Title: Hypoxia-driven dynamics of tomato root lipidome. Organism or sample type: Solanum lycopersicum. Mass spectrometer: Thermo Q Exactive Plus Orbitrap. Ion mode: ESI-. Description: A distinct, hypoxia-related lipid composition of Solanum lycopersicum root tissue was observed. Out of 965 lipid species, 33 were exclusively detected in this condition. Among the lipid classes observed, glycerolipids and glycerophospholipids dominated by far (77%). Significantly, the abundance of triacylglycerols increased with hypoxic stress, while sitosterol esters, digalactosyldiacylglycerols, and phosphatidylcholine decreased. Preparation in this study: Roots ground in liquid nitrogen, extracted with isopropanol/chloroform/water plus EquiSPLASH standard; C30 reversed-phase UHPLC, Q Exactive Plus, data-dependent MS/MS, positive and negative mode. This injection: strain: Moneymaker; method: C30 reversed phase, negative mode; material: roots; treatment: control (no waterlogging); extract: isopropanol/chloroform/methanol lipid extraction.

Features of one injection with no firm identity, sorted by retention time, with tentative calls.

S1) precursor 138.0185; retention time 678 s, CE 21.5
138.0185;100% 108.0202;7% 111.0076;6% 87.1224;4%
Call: Likely inorganic or metal-containing ion. This scan alone may not settle the call. Estimated probability 0.78.

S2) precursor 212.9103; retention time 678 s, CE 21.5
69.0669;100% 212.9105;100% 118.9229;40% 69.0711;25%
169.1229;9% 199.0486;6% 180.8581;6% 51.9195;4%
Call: Likely inorganic or metal-containing ion. This scan alone may not settle the call. Estimated probability 0.78.

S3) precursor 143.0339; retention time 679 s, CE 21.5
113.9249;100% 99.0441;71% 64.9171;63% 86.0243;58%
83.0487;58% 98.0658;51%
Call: Likely inorganic or metal-containing ion. This scan alone may not settle the call. Estimated probability 0.78. The spectrum may be mixed.
